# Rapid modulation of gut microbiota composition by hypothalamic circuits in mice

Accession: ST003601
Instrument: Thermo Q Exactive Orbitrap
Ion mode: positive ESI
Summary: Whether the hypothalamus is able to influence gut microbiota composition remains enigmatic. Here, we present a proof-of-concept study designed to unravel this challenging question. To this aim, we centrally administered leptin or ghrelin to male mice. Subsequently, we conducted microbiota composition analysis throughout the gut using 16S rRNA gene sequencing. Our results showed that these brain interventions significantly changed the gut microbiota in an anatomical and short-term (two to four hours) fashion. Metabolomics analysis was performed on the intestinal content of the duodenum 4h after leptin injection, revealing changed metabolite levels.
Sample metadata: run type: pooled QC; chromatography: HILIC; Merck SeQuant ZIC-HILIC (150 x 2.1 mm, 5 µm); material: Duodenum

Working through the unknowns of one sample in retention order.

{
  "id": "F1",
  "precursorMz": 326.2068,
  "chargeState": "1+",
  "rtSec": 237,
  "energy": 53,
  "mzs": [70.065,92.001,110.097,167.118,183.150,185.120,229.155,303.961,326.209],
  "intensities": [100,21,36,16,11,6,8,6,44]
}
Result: Ion formula probably C16H28N3O4+.
Peaks: m/z 70.065 C4H8N+; m/z 92.001 C4N2O+•; m/z 110.097 C7H12N+; m/z 167.118 C9H15N2O+; m/z 183.150 C10H19N2O+; m/z 229.155 C11H21N2O3+ (C5H7NO lost); m/z 326.209 C16H28N3O4+ precursor

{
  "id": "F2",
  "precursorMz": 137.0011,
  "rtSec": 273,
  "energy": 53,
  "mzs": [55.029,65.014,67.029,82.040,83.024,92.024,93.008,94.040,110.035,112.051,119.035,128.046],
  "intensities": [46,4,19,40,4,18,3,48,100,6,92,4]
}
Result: By mass alone: 55.029 C2H3N2+. The spectrum may be mixed.

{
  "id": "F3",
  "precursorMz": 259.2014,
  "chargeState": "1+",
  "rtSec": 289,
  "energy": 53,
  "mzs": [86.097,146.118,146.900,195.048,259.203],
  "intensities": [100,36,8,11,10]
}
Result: Likely formula C13H26N2O3 ([M+H]+, ion C13H27N2O3+). Class: Carboxylic acids and derivatives.
Structure candidates for C13H26N2O3 [M+H]+, most likely first: Leu-leu-ome, COC(=O)C(CC(C)C)NC(=O)C(N)CC(C)C: 0.30; CCCCC(NC(=O)C(N)CC(C)C)C(=O)OC: 0.08; CCC(C)C(NC(=O)C(N)CC(C)C)C(=O)OC (in silico): 0.03; something else: 0.59
Peaks: m/z 86.097 C5H12N+; m/z 146.118 C7H16NO2+; m/z 259.203 C13H27N2O3+ precursor

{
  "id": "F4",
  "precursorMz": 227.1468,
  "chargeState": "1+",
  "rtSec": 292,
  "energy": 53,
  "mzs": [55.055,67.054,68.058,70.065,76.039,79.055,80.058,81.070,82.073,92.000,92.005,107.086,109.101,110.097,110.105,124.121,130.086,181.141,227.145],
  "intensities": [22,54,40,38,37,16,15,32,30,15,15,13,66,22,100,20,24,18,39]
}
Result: Composition C12H20NO3+; not identified further. Class: Carboxylic acids and derivatives. The selected precursor is its M+1 isotope peak.

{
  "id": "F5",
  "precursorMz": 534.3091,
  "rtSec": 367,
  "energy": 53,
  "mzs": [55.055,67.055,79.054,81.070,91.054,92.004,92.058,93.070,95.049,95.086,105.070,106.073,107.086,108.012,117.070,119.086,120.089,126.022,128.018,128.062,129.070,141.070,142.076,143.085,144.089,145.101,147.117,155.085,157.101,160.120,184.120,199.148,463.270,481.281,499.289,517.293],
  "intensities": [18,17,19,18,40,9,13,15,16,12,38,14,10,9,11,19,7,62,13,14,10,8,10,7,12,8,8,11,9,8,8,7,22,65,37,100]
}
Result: By mass alone: 157.101 C12H13+, 155.085 C12H11+, 147.117 C11H15+, 145.101 C11H13+, 143.085 C11H11+, 141.070 C11H9+, 129.070 C10H9+, 119.086 C9H11+, 117.070 C9H9+, 107.086 C8H11+, 105.070 C8H9+, 95.086 C7H11+, 95.049 C6H7O+, 93.070 C7H9+, 91.054 C7H7+, 81.070 C6H9+, 79.054 C6H7+, 67.055 C5H7+, 55.055 C4H7+. The spectrum may be mixed.

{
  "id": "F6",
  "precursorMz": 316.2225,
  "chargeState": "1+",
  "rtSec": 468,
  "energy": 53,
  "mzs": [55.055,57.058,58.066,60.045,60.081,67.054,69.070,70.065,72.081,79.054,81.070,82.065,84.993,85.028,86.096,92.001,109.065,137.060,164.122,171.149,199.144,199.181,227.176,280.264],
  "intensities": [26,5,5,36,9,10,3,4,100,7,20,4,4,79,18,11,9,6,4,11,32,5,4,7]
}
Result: Likely CC(C)C(N)C(=O)NC(C(=O)NC(C(=O)O)C(C)C)C(C)C or a close isomer (C15H29N3O4, [M+H]+). A better scan would help confirm this. The spectrum may be mixed.
Structure candidates for C15H29N3O4 [M+H]+, most likely first: CC(C)C(N)C(=O)NC(C(=O)NC(C(=O)O)C(C)C)C(C)C: 0.71; something else: 0.29
Peaks: m/z 55.055 C4H7+; m/z 58.066 C3H8N+; m/z 60.045 C2H6NO+; m/z 60.081 C3H10N+; m/z 67.054 C5H7+; m/z 70.065 C4H8N+; m/z 72.081 C4H10N+; m/z 79.054 C6H7+; m/z 81.070 C6H9+; m/z 82.065 C5H8N+; m/z 85.028 C4H5O2+; m/z 86.096 C5H12N+; m/z 92.001 C4N2O+•; m/z 109.065 C7H9O+; m/z 137.060 C8H9O2+; m/z 171.149 C9H19N2O+; m/z 199.144 C10H19N2O2+; m/z 199.181 C11H23N2O+

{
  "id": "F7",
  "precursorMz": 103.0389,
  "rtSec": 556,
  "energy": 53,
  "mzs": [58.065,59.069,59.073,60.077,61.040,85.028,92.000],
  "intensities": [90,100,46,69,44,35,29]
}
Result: Ion formula probably C4H7O3+. Possibly formed in the source.

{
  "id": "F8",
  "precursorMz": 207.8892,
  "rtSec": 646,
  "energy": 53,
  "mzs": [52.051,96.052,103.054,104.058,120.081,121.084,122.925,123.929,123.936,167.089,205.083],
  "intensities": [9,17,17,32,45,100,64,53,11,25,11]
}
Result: Unassigned.

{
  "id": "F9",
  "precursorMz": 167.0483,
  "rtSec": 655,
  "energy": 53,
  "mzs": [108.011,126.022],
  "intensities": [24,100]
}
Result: Composition C4H11N2O3S+; not identified further. Class: Organic sulfonic acids and derivatives.
Peaks: m/z 108.011 C2H6NO2S+ (C2H5NO lost); m/z 126.022 C2H8NO3S+ (C2H3N lost)

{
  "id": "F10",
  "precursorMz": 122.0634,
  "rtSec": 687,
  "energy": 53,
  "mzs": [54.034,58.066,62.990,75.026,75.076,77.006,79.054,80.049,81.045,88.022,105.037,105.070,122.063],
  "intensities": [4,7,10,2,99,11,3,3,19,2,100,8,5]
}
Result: Ion formula probably C4H12NOS+. The spectrum may be mixed.

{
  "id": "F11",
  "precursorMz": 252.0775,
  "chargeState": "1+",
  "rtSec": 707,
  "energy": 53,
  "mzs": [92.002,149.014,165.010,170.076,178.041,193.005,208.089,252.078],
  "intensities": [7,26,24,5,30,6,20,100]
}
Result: Tentatively Ergothioneine, C[N+](C)(C)C(Cc1cnc([S-])[nH]1)C(=O)O (C9H15N3O2S, [M+Na]+). Class: Carboxylic acids and derivatives.
Structure candidates for C9H15N3O2S [M+Na]+, most likely first: Ergothioneine, C[N+](C)(C)C(Cc1cnc([S-])[nH]1)C(=O)O: 0.51; something else: 0.49
Peaks: m/z 149.014 C5H6N2NaS+; m/z 165.010 C5H6N2NaOS+ (C4H9NO lost); m/z 170.076 C7H12N3S+ (C2H3NaO2 lost); m/z 178.041 C6H9N3NaS+ (C3H6O2 lost); m/z 193.005 C6H6N2NaO2S+ (C3H9N lost); m/z 208.089 C8H15N3NaS+ (CO2 lost); m/z 252.078 C9H15N3NaO2S+ precursor

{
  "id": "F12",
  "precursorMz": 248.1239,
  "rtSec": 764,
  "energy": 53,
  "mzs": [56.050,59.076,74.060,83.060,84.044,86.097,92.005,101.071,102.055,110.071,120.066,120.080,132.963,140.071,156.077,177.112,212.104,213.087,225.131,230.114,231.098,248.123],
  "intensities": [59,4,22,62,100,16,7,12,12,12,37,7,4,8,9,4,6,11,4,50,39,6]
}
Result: Tentatively Glutaminyl-threonine, CC(O)C(NC(=O)C(N)CCC(N)=O)C(=O)O or a related isomer (C9H17N3O5, [M+H]+). Class: Carboxylic acids and derivatives.
Structure candidates for C9H17N3O5 [M+H]+, most likely first: Glutaminyl-threonine, CC(O)C(NC(=O)C(N)CCC(N)=O)C(=O)O: 0.56; something else: 0.44
Peaks: m/z 56.050 C3H6N+; m/z 74.060 C3H8NO+; m/z 83.060 C4H7N2+; m/z 84.044 C4H6NO+; m/z 86.097 C5H12N+; m/z 101.071 C4H9N2O+; m/z 102.055 C4H8NO2+; m/z 110.071 C5H8N3+; m/z 120.066 C4H10NO3+; m/z 120.080 C8H10N+; m/z 140.071 C7H10NO2+; m/z 156.077 C6H10N3O2+ (C3H8O3 lost); m/z 177.112 C8H17O4+ (CHN3O lost); m/z 212.104 C9H14N3O3+ (2 H2O lost); m/z 213.087 C9H13N2O4+ (H2O + NH3 lost); m/z 230.114 C9H16N3O4+ (H2O lost); m/z 231.098 C9H15N2O5+ (NH3 lost); m/z 248.123 C9H18N3O5+ precursor

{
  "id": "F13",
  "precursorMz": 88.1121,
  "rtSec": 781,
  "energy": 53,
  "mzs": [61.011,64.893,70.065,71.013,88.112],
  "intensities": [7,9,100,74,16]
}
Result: Composition C5H14N+; not identified further. The spectrum may be mixed.

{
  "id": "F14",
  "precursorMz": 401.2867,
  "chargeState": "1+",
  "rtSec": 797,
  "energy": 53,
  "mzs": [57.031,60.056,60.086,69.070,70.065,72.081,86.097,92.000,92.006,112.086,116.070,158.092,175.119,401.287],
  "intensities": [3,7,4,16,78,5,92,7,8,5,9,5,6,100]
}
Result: Likely isoleucylleucylarginine, CCC(C)C(N)C(=O)NC(CC(C)C)C(=O)NC(CCCN=C(N)N)C(=O)O or a close isomer (C18H36N6O4, [M+H]+).
Peaks: m/z 69.070 C5H9+; m/z 70.065 C4H8N+; m/z 72.081 C4H10N+; m/z 86.097 C5H12N+; m/z 112.086 C5H10N3+; m/z 116.070 C5H10NO2+; m/z 158.092 C6H12N3O2+; m/z 175.119 C6H15N4O2+; m/z 401.287 C18H37N6O4+ precursor

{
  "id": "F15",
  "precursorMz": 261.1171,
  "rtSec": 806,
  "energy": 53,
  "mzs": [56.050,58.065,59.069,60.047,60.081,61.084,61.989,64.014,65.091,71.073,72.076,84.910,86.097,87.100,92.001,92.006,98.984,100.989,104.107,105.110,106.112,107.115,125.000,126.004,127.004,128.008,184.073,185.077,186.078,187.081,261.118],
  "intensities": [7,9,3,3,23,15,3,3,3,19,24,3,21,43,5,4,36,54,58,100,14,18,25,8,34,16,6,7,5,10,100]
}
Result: By mass alone: 60.081 C3H10N+, 58.065 C3H8N+, 56.050 C3H6N+.
